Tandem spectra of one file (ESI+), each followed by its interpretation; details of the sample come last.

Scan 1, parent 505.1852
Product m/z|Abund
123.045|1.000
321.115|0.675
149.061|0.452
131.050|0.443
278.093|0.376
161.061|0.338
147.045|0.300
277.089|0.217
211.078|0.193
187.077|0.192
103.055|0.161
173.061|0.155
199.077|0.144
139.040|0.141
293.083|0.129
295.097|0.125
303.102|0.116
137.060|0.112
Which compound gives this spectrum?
Low-mass fragments fit 137.060 C8H9O2+. Elutes at 494 s.

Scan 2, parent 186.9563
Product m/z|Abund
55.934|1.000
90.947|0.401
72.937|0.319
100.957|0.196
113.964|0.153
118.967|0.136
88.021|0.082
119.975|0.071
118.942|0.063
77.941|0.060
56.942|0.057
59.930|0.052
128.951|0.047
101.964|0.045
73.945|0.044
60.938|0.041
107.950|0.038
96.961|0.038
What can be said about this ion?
Reads as inorganic or metal-containing ion. Elutes at 495 s.

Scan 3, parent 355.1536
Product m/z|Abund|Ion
244.073|1.000|C14H12O4+•
253.086|0.480|C16H13O3+
267.102|0.446|C17H15O3+ (loss of C4H8O2)
268.073|0.441|
249.091|0.419|C17H13O2+
235.076|0.399|C16H11O2+
259.061|0.323|
286.084|0.297|
285.113|0.288|
272.105|0.275|
277.086|0.224|
270.089|0.219|
225.091|0.202|C15H13O2+
257.081|0.179|C15H13O4+ (loss of C6H10O)
249.055|0.175|
207.080|0.174|C15H11O+
243.066|0.166|C14H11O4+
239.071|0.155|C15H11O3+
Identity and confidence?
Likely formula C21H22O5 ([M+H]+, ion C21H23O5+). Elutes at 490 s.

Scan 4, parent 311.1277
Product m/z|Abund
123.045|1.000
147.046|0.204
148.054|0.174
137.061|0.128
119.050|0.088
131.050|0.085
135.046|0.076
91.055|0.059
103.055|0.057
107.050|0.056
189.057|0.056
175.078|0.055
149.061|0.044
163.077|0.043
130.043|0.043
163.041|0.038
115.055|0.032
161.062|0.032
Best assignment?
The ion is C19H19O4+. A better scan would help confirm this. Elutes at 499 s.

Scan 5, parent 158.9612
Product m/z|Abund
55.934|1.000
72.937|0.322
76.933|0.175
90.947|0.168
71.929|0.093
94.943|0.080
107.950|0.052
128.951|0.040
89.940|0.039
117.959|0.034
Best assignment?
Reads as inorganic or metal-containing ion. Elutes at 495 s.

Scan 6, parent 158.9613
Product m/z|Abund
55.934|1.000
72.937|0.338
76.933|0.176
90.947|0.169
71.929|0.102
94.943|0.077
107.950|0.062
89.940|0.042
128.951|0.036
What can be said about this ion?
Reads as inorganic or metal-containing ion. Elutes at 492 s.

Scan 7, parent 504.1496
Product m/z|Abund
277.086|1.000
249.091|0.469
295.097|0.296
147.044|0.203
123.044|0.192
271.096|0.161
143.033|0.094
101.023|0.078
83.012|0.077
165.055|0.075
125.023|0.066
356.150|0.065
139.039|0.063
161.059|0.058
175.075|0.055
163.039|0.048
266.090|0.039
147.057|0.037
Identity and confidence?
Low-mass fragments fit 143.033 C6H7O4+, 139.039 C7H7O3+, 125.023 C6H5O3+, 123.044 C7H7O2+, 101.023 C4H5O3+, 83.012 C4H3O2+. Elutes at 491 s.

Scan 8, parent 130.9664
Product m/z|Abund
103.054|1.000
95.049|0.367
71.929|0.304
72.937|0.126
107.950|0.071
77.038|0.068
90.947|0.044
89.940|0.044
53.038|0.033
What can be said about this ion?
Reads as inorganic or metal-containing ion. A better scan would help confirm this. Elutes at 499 s.

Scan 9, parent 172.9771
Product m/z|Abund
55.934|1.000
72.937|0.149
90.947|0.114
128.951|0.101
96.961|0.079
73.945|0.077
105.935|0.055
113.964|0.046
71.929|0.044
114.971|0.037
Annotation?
Reads as inorganic or metal-containing ion. Elutes at 495 s.

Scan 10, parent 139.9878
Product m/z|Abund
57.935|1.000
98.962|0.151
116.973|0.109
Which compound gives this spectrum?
Reads as inorganic or metal-containing ion. Elutes at 500 s.

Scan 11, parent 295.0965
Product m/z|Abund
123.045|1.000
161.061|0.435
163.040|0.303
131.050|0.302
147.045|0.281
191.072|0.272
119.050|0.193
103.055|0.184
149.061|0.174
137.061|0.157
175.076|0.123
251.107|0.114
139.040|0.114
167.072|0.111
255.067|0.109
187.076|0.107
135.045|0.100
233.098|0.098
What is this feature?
The ion is C18H15O4+. A better scan would help confirm this. Elutes at 489 s.

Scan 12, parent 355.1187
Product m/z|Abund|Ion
244.073|1.000|C14H12O4+•
249.091|0.495|C17H13O2+
267.102|0.478|C17H15O3+ (loss of C3H4O3)
253.086|0.468|C16H13O3+
235.076|0.465|C16H11O2+
268.073|0.418|
272.105|0.344|
259.061|0.308|
285.113|0.301|
277.086|0.285|
286.085|0.285|
270.089|0.235|C16H14O4+•
257.081|0.217|
243.065|0.217|C14H11O4+
239.070|0.196|C15H11O3+
225.091|0.196|C15H13O2+
207.080|0.190|C15H11O+
249.055|0.177|
What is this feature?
Likely formula C20H18O6 ([M+H]+, ion C20H19O6+). A better scan would help confirm this. Elutes at 494 s.

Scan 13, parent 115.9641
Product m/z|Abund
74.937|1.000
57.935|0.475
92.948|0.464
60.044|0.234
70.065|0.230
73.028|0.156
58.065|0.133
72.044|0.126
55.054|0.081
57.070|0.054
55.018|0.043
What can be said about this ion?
Likely nickel adduct ion: NiC2H4NO+. Elutes at 495 s.

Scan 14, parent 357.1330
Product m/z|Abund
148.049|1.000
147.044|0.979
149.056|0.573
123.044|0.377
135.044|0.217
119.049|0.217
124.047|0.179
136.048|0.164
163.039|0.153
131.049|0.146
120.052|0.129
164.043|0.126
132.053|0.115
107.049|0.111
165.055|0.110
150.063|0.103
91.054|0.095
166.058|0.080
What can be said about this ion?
Best ion formula, uncertain: C20H21O6+. Another ion of the same compound would help confirm this. Some main peaks are unassigned, so the spectrum may be mixed. Elutes at 498 s.

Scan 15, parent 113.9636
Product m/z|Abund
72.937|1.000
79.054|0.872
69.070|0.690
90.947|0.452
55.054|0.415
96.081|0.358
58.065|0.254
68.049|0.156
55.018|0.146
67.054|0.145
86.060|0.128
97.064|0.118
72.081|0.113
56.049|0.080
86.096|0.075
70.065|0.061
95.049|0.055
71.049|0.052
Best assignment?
No confident match or formula. Elutes at 500 s.

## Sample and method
Source: Piper
Mass spectrometer: Orbitrap ID-X
Preparation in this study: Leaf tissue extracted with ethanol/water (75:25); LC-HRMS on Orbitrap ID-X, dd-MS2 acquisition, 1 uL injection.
Extract: ethanol/water 75:25
Material: leaf
Method: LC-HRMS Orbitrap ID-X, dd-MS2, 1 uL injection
Dataset: Piper Plants LC-HRMS Screening
Repository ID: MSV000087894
